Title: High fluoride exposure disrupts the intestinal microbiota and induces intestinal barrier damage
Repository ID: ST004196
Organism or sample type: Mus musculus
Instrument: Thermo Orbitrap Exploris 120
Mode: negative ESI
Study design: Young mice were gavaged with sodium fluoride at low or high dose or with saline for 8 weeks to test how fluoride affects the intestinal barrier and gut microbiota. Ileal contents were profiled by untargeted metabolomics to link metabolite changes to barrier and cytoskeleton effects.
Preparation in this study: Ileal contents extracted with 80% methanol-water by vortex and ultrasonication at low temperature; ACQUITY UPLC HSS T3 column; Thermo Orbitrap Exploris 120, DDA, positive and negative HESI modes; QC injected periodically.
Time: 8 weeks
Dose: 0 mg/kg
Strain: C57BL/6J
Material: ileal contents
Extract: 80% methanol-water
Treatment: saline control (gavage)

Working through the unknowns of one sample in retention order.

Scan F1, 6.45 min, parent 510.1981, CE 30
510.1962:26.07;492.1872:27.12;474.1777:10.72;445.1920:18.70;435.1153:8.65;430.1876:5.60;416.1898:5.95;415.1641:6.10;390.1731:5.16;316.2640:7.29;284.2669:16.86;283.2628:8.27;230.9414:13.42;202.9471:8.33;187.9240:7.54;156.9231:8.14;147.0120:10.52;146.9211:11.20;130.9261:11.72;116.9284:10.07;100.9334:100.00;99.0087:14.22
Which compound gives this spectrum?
Mass differences fit H2O to 492.1872, 2 H2O to 474.1777. No confident formula. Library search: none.

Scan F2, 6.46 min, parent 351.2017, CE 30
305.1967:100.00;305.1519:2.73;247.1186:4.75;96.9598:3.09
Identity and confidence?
Composition C16H31O8-; not identified further. A better scan would help confirm this.
Fragment ions: 305.1967 = C15H29O6-; 247.1186 = C11H19O6-

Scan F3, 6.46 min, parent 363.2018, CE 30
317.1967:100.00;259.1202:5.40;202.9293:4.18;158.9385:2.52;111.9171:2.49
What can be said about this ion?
Mass differences fit CH2O2 to 317.1967. Candidate ion formulas, none certain: C17H31O8- (score 0.82, explains 57%). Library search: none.
